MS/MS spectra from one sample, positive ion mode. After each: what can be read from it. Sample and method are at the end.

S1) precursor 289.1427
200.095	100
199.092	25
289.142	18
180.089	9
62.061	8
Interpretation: Tentative formulas, best first: C12H22ClN4O2+ 0.08. RT = 3167 s

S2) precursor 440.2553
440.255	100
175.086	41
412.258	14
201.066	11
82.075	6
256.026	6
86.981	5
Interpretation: Best ion formula, uncertain: C25H34N3O4+. A better scan would help confirm this. Confidence 0.80. RT = 2992 s.
Assigned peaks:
440.255 C25H34N3O4+ (precursor)
201.066 C11H9N2O2+
175.086 C10H11N2O+

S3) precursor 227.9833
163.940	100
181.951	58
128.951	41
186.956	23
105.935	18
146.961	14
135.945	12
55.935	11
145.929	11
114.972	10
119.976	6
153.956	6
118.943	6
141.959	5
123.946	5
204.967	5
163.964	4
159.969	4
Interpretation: Reads as inorganic or metal-containing ion. Confidence 0.80. RT = 3538 s

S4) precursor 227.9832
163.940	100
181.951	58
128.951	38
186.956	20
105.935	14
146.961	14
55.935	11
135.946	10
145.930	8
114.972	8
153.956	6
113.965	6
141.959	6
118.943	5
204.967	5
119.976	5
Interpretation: Reads as inorganic or metal-containing ion. Confidence 0.80. RT = 3133 s

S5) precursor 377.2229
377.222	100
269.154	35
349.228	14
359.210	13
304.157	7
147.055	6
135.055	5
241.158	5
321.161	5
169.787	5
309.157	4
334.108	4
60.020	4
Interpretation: Best ion formula, uncertain: C24H29N2O2+. A better scan would help confirm this. Confidence 0.72. RT = 3087 s.
Assigned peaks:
377.222 C24H29N2O2+ (precursor)
349.228 C23H29N2O+
321.161 C20H21N2O2+
304.157 C20H20N2O+•
269.154 C18H21O2+
241.158 C17H21O+
147.055 C8H7N2O+
135.055 C7H7N2O+

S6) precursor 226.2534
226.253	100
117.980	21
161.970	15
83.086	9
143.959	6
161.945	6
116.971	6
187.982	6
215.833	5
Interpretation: Best ion formula, uncertain: C15H32N+. RT = 3137 s

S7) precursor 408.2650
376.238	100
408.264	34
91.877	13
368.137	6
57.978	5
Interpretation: Best ion formula, uncertain: C25H34N3O2+. Confidence 0.79. RT = 3002 s.
Assigned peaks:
408.264 C25H34N3O2+ (precursor)
376.238 C24H30N3O+

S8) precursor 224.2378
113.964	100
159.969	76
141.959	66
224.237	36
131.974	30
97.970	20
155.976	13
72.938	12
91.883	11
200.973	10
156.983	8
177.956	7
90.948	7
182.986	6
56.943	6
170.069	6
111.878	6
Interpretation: Reads as inorganic or metal-containing ion. Confidence 0.80. RT = 3314 s

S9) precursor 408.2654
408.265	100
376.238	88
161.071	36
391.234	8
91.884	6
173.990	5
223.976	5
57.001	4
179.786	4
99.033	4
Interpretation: C25H34N3O2+; most likely C25H33N3O2 as [M+H]+. No structure assigned. A better scan would help confirm this. Confidence 0.78. RT = 3473 s.
Assigned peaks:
408.265 C25H34N3O2+ (precursor)
376.238 C24H30N3O+
161.071 C9H9N2O+
Possible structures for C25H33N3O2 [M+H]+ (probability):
COc1cc(-c2ccc[nH]2)[nH]c1C=C1C=CC(CCCCCCCCCC(C)=O)=N1 0.13
Premarineosin A, COC1=CC(c2ccc[nH]2)=NC12OC(C)CC1CCCCCCCc3ccc([nH]3)C12 0.10
other 0.77

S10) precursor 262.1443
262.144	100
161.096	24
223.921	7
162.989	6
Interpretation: Best ion formula, uncertain: C15H20NO3+. Confidence 0.88. RT = 3408 s.
Assigned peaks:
262.144 C15H20NO3+ (precursor)
161.096 C11H13O+

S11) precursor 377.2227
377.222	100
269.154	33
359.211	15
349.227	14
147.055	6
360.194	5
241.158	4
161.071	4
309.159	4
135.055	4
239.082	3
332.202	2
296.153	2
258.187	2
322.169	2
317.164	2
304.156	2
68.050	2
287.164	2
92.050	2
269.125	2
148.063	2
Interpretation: Best ion formula, uncertain: C24H29N2O2+. A better scan would help confirm this. Confidence 0.70. RT = 3009 s.
Assigned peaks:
377.222 C24H29N2O2+ (precursor)
359.211 C24H27N2O+
349.227 C23H29N2O+
332.202 C23H26NO+
317.164 C21H21N2O+
309.159 C19H21N2O2+
269.154 C18H21O2+
258.187 C17H24NO+
239.082 C14H11N2O2+
161.071 C9H9N2O+
147.055 C8H7N2O+
135.055 C7H7N2O+
92.050 C6H6N+
68.050 C4H6N+

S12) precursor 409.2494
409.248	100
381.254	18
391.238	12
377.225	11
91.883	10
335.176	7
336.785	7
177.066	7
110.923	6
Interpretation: Best ion formula, uncertain: C25H33N2O3+. Confidence 0.71. RT = 3450 s.
Assigned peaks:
409.248 C25H33N2O3+ (precursor)
391.238 C25H31N2O2+
381.254 C24H33N2O2+
335.176 C21H23N2O2+
177.066 C9H9N2O2+

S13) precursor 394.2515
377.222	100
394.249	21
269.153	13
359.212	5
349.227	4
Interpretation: Tentative formulas, best first: C24H32N3O2+ 0.62. If C24H32N3O2+: main product ions: 377.222 C24H29N2O2+, 359.212 C24H27N2O+, 349.227 C23H29N2O+, 269.153 C18H21O2+. RT = 3015 s

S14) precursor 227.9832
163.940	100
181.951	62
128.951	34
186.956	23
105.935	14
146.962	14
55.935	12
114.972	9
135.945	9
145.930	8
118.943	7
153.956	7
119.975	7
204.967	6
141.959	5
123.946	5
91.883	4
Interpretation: Reads as inorganic or metal-containing ion. Confidence 0.80. RT = 3357 s

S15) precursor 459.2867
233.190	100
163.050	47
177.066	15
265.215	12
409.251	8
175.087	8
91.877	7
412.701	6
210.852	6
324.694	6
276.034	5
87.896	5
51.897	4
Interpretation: Tentative formulas, best first: C26H39N2O5+ 0.34. RT = 3450 s

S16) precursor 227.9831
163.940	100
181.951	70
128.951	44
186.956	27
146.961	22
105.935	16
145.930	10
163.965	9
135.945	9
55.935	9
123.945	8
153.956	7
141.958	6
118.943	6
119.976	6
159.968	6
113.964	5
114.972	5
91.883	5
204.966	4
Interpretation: Reads as inorganic or metal-containing ion. Confidence 0.80. RT = 3023 s

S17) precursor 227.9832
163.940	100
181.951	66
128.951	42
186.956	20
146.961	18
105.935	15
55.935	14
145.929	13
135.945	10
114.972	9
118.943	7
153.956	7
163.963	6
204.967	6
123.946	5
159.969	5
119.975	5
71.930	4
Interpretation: Reads as inorganic or metal-containing ion. Confidence 0.80. RT = 3484 s

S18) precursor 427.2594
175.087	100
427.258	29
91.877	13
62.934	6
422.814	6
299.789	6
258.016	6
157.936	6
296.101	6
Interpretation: Tentative formulas, best first: C25H35N2O4+ 0.13. RT = 3018 s

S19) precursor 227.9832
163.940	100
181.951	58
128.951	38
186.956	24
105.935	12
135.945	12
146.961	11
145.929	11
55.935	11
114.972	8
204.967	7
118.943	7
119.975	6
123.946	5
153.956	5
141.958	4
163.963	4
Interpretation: Reads as inorganic or metal-containing ion. Confidence 0.80. RT = 3424 s

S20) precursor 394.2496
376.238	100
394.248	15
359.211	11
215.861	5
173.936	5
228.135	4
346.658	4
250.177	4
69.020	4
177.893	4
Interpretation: Best ion formula, uncertain: C24H32N3O2+. Confidence 0.65. RT = 3297 s.
Assigned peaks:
394.248 C24H32N3O2+ (precursor)
376.238 C24H30N3O+
359.211 C24H27N2O+

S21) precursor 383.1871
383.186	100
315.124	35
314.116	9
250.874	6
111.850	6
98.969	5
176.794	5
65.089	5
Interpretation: Mass differences fit C5H8 to 315.124. Tentative formulas, best first: C23H27O5+ 0.39; C24H23N4O+ 0.10. RT = 3175 s

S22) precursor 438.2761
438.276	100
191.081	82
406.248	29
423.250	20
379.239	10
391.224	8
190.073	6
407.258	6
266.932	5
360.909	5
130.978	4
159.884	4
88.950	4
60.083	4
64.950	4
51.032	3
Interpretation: Best ion formula, uncertain: C26H36N3O3+. Confidence 0.51. RT = 3526 s.
Assigned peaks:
438.276 C26H36N3O3+ (precursor)
423.250 C25H33N3O3+•
406.248 C25H32N3O2+
379.239 C24H31N2O2+
191.081 C10H11N2O2+
Possible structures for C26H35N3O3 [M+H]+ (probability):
COC(=O)c1ccc2[nH]c(CC3CC(C(C)C)C(CNC(=O)C4CCC4)C=C3C)nc2c1 0.09
COC(=O)CCCCCCCCCCc1ccc(C=C2N=C(c3ccc[nH]3)C=C2OC)[nH]1 (in silico) 0.07
other 0.84

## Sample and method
Species: Streptomyces coelicolor
Acquired on: Diones UltiMate 3000
Preparation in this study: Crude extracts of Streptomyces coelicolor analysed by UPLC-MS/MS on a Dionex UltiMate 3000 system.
Dataset: Streptomyces data August 2019
Repository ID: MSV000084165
